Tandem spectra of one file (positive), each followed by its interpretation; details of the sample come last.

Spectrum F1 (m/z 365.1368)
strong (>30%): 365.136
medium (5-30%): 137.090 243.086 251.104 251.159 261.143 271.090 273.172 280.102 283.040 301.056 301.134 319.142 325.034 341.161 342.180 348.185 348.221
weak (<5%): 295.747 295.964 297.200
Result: Tentative composition C20H22NaO5+. Another ion of the same compound would help confirm this. Some main peaks are unassigned, so the spectrum may be mixed. RT = 1.5 min

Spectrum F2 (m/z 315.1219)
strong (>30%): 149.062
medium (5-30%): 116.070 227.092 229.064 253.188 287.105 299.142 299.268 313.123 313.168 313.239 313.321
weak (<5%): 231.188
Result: Tentative composition C18H19O5+. A better scan would help confirm this. Some main peaks are unassigned, so the spectrum may be mixed. RT = 1.5 min

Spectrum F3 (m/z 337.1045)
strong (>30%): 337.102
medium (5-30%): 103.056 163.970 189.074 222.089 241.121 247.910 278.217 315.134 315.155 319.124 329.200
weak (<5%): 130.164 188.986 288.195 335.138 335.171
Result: Tentative composition C18H18NaO5+. Another ion of the same compound would help confirm this. RT = 1.5 min

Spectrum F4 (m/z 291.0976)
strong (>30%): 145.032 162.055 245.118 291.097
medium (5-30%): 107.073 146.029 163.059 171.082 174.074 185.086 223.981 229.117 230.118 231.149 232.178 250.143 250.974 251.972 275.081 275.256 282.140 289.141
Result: Neutral losses: C5H7NO3 to 162.055. RT = 1.5 min

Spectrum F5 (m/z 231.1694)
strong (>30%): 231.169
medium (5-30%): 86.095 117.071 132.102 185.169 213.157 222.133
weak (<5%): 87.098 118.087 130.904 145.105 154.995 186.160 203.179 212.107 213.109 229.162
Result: C11H23N2O3+; most likely C11H22N2O3 as [M+H]+. No structure assigned. RT = 1.6 min

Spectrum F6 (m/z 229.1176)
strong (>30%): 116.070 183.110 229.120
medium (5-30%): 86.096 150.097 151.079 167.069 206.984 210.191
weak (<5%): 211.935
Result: Composition C10H17N2O4+; not identified further. A better scan would help confirm this. RT = 1.6 min

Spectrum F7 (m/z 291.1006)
strong (>30%): 162.058 274.073 291.098
medium (5-30%): 107.067 116.048 123.044 131.054 136.069 137.099 145.028 146.024 165.064 170.082 183.115 228.065 256.936 268.977 273.074 275.254
Result: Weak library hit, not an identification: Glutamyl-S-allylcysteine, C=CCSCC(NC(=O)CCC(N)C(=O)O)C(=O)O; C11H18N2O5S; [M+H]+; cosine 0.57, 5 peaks. Neutral losses: NH3 to 274.073, C5H7NO3 to 162.058. RT = 1.6 min

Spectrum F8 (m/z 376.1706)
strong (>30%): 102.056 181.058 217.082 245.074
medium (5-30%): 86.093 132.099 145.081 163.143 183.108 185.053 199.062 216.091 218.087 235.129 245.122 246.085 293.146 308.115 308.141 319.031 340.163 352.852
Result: By mass alone: 163.143 C7H19N2O2+, 102.056 C4H8NO2+. RT = 1.6 min

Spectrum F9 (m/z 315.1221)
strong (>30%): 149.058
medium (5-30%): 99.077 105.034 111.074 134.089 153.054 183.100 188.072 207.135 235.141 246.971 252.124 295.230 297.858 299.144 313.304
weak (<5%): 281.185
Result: Likely Diethylene glycol dibenzoate, O=C(OCCOCCOC(=O)c1ccccc1)c1ccccc1 (C18H18O5, [M+H]+). RT = 1.7 min.
Ranked candidates for C18H18O5 [M+H]+: Diethylene glycol dibenzoate, O=C(OCCOCCOC(=O)c1ccccc1)c1ccccc1 72% | other 28%
Peak assignments: m/z 105.034 C7H5O+ benzoyl | m/z 149.058 C9H9O2+ | m/z 153.054 C8H9O3+ | m/z 183.100 C10H15O3+

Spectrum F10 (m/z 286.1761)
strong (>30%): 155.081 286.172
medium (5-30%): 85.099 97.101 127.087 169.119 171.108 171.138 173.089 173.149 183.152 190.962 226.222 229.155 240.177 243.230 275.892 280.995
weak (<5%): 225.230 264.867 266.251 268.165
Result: Ranked ion formulas (unconfirmed): C13H24N3O4+ (42% of fragment height). If right, neutral C13H23N3O4, [M+H]+. Under C13H24N3O4+: fragment formulas: 268.165 C13H22N3O3+, 229.155 C11H21N2O3+, 171.138 C10H19O2+, 155.081 C7H11N2O2+, 127.087 C6H11N2O+, 97.101 C7H13+. RT = 1.7 min

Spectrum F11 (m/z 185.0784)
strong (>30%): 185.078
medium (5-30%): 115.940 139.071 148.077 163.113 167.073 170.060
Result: Tentative composition C7H14NaO4+. Another ion of the same compound would help confirm this. RT = 1.7 min

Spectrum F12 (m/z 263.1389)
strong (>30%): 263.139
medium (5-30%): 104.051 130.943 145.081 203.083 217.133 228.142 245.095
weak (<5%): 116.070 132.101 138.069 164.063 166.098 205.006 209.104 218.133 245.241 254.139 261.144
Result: Tentative composition C14H19N2O3+. A better scan would help confirm this. RT = 1.7 min

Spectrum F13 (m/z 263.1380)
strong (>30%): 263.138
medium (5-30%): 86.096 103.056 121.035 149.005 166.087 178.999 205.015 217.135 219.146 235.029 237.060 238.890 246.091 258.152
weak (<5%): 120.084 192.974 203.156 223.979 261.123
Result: Tentative composition C14H19N2O3+. A better scan would help confirm this. RT = 1.8 min

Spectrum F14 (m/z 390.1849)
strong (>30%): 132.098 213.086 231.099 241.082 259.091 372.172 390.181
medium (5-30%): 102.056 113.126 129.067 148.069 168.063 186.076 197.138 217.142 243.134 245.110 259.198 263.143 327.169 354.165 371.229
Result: Neutral losses: 2 H2O to 354.165. By mass alone: 102.056 C4H8NO2+. RT = 1.8 min

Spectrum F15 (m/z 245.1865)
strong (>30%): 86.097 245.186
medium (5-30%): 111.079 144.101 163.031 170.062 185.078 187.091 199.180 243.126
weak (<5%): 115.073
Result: C12H25N2O3+; most likely C12H24N2O3 as [M+H]+. No structure assigned. Likely class: Carboxylic acids and derivatives. RT = 1.8 min.
Ranked candidates for C12H24N2O3 [M+H]+: Leucylleucine, CC(C)CC(N)C(=O)NC(CC(C)C)C(=O)O 30% | H-Leu-Ile-OH, CCC(C)C(NC(=O)C(N)CC(C)C)C(=O)O 4% | other 66%
Peak assignments: m/z 86.097 C5H12N+ | m/z 111.079 C7H11O+ | m/z 144.101 C7H14NO2+ | m/z 199.180 C11H23N2O+ | m/z 245.186 C12H25N2O3+ (precursor)

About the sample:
Source: Homo sapiens
Acquired on: maXis
Study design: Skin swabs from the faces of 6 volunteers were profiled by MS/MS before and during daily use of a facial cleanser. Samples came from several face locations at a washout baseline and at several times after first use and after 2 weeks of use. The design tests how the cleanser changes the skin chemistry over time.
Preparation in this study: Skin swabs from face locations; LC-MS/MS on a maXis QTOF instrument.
Sample: treatment: Colgate facial cleanser; material: facial skin swab; time: day 14, 88 hours after use
Title: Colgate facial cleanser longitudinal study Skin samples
